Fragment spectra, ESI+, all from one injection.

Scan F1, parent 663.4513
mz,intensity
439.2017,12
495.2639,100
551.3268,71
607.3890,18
[M+H]+ of C42H63O4P, probably Tris(2,4-di-tert-butylphenyl)phosphate, CC(C)(C)c1ccc(OP(=O)(Oc2ccc(C(C)(C)C)cc2C(C)(C)C)Oc2ccc(C(C)(C)C)cc2C(C)(C)C)c(C(C)(C)C)c1. Eluted at 88.8 min.
Structure candidates for C42H63O4P [M+H]+, most likely first: Tris(2,4-di-tert-butylphenyl)phosphate, CC(C)(C)c1ccc(OP(=O)(Oc2ccc(C(C)(C)C)cc2C(C)(C)C)Oc2ccc(C(C)(C)C)cc2C(C)(C)C)c(C(C)(C)C)c1, p=0.80 | tris(3,5-ditert-butylphenyl) phosphate, CC(C)(C)c1cc(OP(=O)(Oc2cc(C(C)(C)C)cc(C(C)(C)C)c2)Oc2cc(C(C)(C)C)cc(C(C)(C)C)c2)cc(C(C)(C)C)c1, p=0.04 | not listed, p=0.16

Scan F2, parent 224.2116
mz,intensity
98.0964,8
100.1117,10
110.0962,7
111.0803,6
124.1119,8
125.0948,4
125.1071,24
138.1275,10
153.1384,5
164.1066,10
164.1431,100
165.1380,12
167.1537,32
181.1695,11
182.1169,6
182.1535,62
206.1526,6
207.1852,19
Peaks explained: 167.1537 C10H19N2+, 164.1431 C11H18N+. Ion C13H26N3+, likely [M+H]+ of C13H25N3; structure open. Eluted at 89.5 min.
Structure candidates for C13H25N3 [M+H]+, most likely first: CC(C)C1N2CC3(C)CN1CC(C)(C2)C3N, p=0.11 | not listed, p=0.89

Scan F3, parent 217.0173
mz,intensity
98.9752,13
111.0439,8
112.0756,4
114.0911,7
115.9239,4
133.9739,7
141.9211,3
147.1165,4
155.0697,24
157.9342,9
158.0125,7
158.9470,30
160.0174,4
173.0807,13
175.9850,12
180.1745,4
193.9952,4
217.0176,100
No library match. No formula scored well. By mass alone: 111.0439 C6H7O2+. Eluted at 88.6 min.

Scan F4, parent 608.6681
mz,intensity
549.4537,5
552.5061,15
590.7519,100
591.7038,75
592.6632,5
Likely inorganic or metal-containing ion. A better scan would help confirm this. Eluted at 88.0 min.

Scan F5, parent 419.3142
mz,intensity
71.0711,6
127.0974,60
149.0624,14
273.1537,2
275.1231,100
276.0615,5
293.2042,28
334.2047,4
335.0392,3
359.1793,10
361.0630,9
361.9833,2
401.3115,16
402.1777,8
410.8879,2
Best ion formula, uncertain: C26H43O4+. A better scan would help confirm this. Much of the strong signal is not assigned to this ion. Eluted at 88.1 min.

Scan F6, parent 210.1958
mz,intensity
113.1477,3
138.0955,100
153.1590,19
Composition C12H24N3+; not identified further. A better scan would help confirm this. Much of the strong signal is not assigned to this ion. Eluted at 88.0 min.

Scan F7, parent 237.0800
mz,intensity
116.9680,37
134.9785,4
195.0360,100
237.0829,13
Reads as calcium adduct ion (CaC8H21O3S+). Eluted at 87.9 min.

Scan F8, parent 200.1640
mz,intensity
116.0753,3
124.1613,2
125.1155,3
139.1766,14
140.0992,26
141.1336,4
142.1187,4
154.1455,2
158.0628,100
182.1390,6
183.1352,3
Best ion formula, uncertain: C11H22NO2+. Much of the strong signal is not assigned to this ion. Eluted at 88.7 min.

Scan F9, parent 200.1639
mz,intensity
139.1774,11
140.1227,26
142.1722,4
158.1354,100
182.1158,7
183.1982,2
Best ion formula, uncertain: C11H22NO2+. Much of the strong signal is not assigned to this ion. Eluted at 87.6 min.

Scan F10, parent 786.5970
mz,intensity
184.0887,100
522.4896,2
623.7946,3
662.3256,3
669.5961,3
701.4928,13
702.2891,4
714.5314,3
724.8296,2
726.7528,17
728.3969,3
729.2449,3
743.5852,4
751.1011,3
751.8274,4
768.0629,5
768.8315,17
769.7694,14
Best ion formula, uncertain: C44H85NO8P+. Eluted at 87.7 min.

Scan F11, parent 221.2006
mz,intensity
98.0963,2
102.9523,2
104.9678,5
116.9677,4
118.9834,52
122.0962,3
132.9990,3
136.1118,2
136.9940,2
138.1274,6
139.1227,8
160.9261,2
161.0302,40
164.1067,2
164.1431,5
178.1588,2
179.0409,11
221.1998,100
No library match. No formula scored well. By mass alone: 164.1431 C11H18N+, 139.1227 C8H15N2+, 138.1274 C9H16N+, 122.0962 C8H12N+. Eluted at 90.0 min.

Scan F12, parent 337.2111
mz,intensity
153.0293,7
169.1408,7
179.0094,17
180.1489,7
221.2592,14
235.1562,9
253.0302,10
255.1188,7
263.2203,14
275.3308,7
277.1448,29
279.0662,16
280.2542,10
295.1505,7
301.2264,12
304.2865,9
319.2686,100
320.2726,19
Best ion formula, uncertain: C18H29N2O4+. A better scan would help confirm this. Much of the strong signal is not assigned to this ion. Eluted at 89.6 min.

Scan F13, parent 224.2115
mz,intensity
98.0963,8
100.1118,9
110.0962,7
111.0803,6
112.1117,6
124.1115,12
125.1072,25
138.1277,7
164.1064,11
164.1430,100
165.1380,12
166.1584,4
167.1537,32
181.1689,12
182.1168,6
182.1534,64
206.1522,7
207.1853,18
Peaks explained: 167.1537 C10H19N2+, 164.1430 C11H18N+. Ion C13H26N3+, likely [M+H]+ of C13H25N3; structure open. Eluted at 88.4 min.
Structure candidates for C13H25N3 [M+H]+, most likely first: CC(C)C1N2CC3(C)CN1CC(C)(C2)C3N, p=0.11 | not listed, p=0.89

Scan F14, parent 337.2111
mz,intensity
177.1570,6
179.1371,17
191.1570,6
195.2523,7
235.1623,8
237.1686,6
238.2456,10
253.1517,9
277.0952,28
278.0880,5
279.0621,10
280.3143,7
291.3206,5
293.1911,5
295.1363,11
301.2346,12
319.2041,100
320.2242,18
Best ion formula, uncertain: C18H29N2O4+. Eluted at 88.5 min.

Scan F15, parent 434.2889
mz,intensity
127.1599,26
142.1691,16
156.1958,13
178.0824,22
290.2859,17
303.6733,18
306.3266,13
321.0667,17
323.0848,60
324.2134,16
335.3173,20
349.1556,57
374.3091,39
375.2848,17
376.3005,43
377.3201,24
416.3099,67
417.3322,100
Best ion formula, uncertain: C25H40NO5+. Much of the strong signal is not assigned to this ion. Eluted at 89.1 min.

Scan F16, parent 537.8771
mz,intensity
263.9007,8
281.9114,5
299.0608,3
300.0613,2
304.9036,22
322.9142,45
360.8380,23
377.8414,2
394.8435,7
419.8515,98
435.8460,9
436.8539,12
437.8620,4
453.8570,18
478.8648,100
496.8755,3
Likely inorganic or metal-containing ion. Eluted at 88.6 min.

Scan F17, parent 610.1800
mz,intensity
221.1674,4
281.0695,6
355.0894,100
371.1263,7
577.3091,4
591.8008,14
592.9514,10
Likely siloxane background ion. A better scan would help confirm this. Eluted at 89.5 min.

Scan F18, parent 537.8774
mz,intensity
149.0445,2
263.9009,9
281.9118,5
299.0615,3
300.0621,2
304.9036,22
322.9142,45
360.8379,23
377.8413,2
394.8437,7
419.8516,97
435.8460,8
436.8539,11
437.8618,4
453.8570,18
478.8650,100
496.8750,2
Likely inorganic or metal-containing ion. Eluted at 89.7 min.

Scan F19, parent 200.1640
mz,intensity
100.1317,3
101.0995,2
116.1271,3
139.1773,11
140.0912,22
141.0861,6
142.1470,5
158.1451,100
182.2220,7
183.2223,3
Best ion formula, uncertain: C11H22NO2+. Much of the strong signal is not assigned to this ion. Eluted at 89.8 min.

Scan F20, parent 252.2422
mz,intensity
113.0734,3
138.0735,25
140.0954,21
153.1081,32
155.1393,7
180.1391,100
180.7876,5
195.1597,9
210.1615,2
Composition C15H30N3+; not identified further. A better scan would help confirm this. Much of the strong signal is not assigned to this ion. Eluted at 89.1 min.

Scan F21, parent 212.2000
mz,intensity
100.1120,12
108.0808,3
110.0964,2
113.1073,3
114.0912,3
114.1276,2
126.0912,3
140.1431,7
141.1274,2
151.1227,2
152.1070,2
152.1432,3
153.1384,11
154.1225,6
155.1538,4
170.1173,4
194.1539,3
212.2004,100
Best ion formula, uncertain: C13H26NO+. Eluted at 88.8 min.

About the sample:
Organism: Homo sapiens
Acquired on: LTQ Orbitrap Velos
Study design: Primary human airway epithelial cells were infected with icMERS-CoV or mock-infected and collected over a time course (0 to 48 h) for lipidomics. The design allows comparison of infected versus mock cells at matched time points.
Sample: treatment: mock infection; extract: MPLEx chloroform/methanol, organic phase; method: lipidomics, positive mode, LTQ Orbitrap Velos, HSS T3 column; time: 48 h; material: primary human airway epithelial cells
Project: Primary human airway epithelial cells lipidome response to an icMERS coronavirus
